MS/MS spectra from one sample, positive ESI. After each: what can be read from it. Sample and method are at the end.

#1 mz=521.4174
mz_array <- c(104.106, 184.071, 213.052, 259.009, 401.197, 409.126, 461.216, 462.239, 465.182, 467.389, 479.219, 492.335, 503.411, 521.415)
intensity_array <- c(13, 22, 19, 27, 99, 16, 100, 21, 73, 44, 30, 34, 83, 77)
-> Best ion formula, uncertain: C32H57O5+. A better scan would help confirm this. Retention time: 117 s.

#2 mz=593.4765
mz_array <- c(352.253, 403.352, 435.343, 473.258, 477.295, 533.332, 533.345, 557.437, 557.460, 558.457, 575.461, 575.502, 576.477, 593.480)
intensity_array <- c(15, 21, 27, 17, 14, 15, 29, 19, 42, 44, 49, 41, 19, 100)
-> Best ion formula, uncertain: C36H65O6+. Retention time: 118 s.

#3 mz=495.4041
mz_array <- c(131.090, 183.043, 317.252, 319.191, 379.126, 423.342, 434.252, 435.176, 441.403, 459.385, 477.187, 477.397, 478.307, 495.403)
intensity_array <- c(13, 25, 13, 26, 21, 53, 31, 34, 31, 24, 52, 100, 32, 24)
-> Best ion formula, uncertain: C30H55O5+. Retention time: 119 s.

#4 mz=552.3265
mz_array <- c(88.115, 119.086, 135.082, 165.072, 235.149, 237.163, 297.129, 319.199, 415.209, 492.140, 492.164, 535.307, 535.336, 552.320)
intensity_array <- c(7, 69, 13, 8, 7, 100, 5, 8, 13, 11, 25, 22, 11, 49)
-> Small ions: 135.082 C9H11O+, 119.086 C9H11+. Ranked ion formulas (unconfirmed): C26H51NO9P+ (73% of fragment height). Retention time: 120 s.

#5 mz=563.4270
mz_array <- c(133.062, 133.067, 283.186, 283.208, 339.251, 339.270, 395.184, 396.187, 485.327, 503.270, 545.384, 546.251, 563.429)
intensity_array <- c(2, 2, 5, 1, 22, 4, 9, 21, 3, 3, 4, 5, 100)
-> Best ion formula, uncertain: C32H60NaO6+. This ion alone may not settle the call. Retention time: 120 s.

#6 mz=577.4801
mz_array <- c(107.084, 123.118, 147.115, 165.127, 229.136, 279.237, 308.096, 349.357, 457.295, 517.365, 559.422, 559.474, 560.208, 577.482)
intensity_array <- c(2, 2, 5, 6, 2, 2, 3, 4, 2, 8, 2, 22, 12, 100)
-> Best ion formula, uncertain: C36H65O5+. Retention time: 120 s.

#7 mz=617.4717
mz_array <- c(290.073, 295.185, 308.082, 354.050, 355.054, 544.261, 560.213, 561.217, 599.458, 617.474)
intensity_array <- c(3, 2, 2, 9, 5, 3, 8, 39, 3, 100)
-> Best ion formula, uncertain: C36H66NaO6+. This ion alone may not settle the call. Retention time: 120 s.

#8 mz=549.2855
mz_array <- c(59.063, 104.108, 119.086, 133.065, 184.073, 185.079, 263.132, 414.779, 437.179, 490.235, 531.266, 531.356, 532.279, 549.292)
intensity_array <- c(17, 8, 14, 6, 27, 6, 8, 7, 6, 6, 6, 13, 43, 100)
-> Small ions: 119.086 C9H11+. Retention time: 122 s.

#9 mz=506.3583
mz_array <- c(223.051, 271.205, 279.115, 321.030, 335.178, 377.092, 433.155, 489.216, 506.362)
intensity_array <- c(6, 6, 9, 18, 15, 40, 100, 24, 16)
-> Best ion formula, uncertain: C26H53NO6P+. Some main peaks are unassigned, so the spectrum may be mixed. Retention time: 125 s.

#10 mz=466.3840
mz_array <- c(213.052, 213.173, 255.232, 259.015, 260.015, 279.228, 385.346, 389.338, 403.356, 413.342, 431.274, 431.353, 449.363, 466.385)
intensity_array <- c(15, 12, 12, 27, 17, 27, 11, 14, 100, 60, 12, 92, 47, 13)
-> A weak lead: FA 28:4;O2, C28H48O4, [M+NH4]+. Retention time: 127 s.
Fragment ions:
- 255.232 = C16H31O2+
- 385.346 = C27H45O+
- 403.356 = C27H47O2+
- 413.342 = C28H45O2+
- 431.353 = C28H47O3+
- 449.363 = C28H49O4+
- 466.385 = C28H52NO4+ precursor

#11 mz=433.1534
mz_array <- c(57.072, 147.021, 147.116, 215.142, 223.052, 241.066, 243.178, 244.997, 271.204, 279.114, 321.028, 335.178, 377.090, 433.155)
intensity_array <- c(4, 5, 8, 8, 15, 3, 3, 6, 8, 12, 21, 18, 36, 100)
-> Losses from the precursor: H3PO4 to 335.178. Small ions: 147.116 C11H15+. Retention time: 129 s.

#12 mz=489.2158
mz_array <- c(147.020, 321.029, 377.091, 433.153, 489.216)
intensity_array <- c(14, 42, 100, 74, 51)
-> Best ion formula, uncertain: C23H39O7P2+. This ion alone may not settle the call. Retention time: 129 s.
Fragment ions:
- 147.020 = C5H8O3P+
- 321.029 = C11H15O7P2+
- 377.091 = C15H23O7P2+
- 433.153 = C19H31O7P2+
- 489.216 = C23H39O7P2+ precursor

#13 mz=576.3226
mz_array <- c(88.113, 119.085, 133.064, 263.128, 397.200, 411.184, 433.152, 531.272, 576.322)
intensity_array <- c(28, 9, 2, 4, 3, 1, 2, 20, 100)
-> Small ions: 119.085 C9H11+, 88.113 C5H14N+. Retention time: 130 s.

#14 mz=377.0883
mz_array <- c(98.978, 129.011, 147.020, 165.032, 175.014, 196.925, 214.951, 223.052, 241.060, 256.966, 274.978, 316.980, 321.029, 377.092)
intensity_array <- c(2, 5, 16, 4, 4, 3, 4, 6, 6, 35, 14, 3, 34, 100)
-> Reads as iron adduct ion (FeC17H23NO5+). Retention time: 131 s.

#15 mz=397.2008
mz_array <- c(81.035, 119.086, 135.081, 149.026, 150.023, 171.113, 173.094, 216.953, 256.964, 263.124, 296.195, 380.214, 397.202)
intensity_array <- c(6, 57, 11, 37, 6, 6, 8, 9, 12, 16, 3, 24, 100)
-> Small ions: 135.081 C9H11O+, 119.086 C9H11+. Retention time: 132 s.

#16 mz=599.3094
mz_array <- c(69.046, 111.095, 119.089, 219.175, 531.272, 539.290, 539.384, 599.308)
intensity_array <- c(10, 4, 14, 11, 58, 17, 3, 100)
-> Losses from the precursor: C2H4O2 to 539.290. Small ions: 69.046 C3H5N2+. Retention time: 132 s.

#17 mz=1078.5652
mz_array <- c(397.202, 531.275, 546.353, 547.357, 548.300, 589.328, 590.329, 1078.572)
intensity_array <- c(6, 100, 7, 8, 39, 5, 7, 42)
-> Best ion formula, uncertain: C66H80NO12+. This ion alone may not settle the call. Some main peaks are unassigned, so the spectrum may be mixed. Retention time: 133 s.

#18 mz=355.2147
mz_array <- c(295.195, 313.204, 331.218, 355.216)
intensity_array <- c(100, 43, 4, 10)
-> Losses from the precursor: C2H2O to 313.204, C2H4O2 to 295.195. Ranked ion formulas (unconfirmed): C17H31N4O2S+ (89% of fragment height). Retention time: 134 s.

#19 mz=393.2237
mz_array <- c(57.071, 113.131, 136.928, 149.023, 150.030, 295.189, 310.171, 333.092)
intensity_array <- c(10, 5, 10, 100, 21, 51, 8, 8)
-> Best ion formula, uncertain: C22H33O6+. A better scan would help confirm this. Retention time: 134 s.
Fragment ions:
- 149.023 = C8H5O3+

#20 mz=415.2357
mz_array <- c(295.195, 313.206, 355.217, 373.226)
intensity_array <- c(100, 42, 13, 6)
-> Losses from the precursor: C2H4O2 to 355.217. Ranked ion formulas (unconfirmed): C18H41O6P2+ (89% of fragment height). Retention time: 135 s.

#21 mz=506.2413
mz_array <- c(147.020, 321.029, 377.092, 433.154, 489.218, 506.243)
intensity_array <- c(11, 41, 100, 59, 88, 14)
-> Ion C23H42NO7P2+, likely [M+NH4]+ of C23H38O7P2; structure open. Retention time: 135 s.
Candidates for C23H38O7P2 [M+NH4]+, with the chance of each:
- CC(C)(C)c1cc(C(C)(C)C)c(OP2OCC3(CO2)COP(=O)(O)OC3)c(C(C)(C)C)c1 (in silico) (0.18)
- something else (0.82)
Fragment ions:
- 147.020 = C5H8O3P+
- 321.029 = C11H15O7P2+
- 377.092 = C15H23O7P2+
- 433.154 = C19H31O7P2+
- 489.218 = C23H39O7P2+
- 506.243 = C23H42NO7P2+ precursor

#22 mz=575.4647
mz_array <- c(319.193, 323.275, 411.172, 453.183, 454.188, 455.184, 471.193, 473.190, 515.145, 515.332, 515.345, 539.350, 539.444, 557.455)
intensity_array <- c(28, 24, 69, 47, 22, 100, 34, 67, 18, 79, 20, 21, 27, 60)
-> Best ion formula, uncertain: C36H63O5+. Retention time: 135 s.

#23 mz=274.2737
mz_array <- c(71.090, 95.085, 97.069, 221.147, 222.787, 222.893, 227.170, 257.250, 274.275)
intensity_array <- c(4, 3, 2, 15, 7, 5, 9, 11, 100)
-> Best ion formula, uncertain: C16H36NO2+. A better scan would help confirm this. Retention time: 136 s.

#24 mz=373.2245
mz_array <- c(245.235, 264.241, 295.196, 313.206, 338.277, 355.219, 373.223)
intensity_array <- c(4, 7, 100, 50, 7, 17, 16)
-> Losses from the precursor: C2H4O2 to 313.206. Ranked ion formulas (unconfirmed): C17H33N4O3S+ (61% of fragment height). Retention time: 137 s.

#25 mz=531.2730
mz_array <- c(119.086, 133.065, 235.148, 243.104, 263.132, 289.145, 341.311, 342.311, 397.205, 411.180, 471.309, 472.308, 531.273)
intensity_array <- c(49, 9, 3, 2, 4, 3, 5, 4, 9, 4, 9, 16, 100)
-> Best ion formula, uncertain: C33H39O6+. This ion alone may not settle the call. Retention time: 137 s.
Fragment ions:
- 119.086 = C9H11+
- 133.065 = C9H9O+
- 235.148 = C18H19+
- 289.145 = C17H21O4+
- 411.180 = C24H27O6+
- 531.273 = C33H39O6+ precursor

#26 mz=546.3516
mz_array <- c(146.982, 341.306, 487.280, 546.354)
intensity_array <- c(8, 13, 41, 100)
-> Likely the lipid LPC 18:0 (C26H54NO7P, [M+Na]+). Retention time: 138 s.
Fragment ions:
- 146.982 = C2H5NaO4P+
- 341.306 = C21H41O3+
- 487.280 = C23H45NaO7P+
- 546.354 = C26H54NNaO7P+ precursor

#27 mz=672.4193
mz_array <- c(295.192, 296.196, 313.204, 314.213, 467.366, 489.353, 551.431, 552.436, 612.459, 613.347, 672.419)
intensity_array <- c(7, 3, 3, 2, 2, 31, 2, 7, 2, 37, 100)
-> Best ion formula, uncertain: C33H64NNaO9P+. Retention time: 138 s.
Fragment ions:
- 295.192 = C17H27O4+
- 314.213 = C20H28NO2+
- 489.353 = C28H50NaO5+
- 613.347 = C30H55NaO9P+
- 672.419 = C33H64NNaO9P+ precursor

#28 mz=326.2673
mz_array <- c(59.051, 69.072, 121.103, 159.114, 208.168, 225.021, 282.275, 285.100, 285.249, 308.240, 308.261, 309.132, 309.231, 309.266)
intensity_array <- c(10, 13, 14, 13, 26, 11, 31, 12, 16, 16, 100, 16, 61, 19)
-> No confident match or formula. Retention time: 139 s.

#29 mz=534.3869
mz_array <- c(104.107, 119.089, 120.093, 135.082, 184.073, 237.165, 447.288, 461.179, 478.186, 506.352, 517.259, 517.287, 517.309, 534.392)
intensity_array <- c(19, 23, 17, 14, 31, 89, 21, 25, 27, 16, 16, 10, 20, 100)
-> Best ion formula, uncertain: C28H57NO6P+. A better scan would help confirm this. Retention time: 143 s.
Fragment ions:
- 104.107 = C5H14NO+
- 184.073 = C5H15NO4P+
- 237.165 = C18H21+
- 447.288 = C23H44O6P+
- 534.392 = C28H57NO6P+ precursor

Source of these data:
Organism or sample type: Homo sapiens
This injection: material: plasma; time: visit 4; clinical group: metabolic syndrome
Project: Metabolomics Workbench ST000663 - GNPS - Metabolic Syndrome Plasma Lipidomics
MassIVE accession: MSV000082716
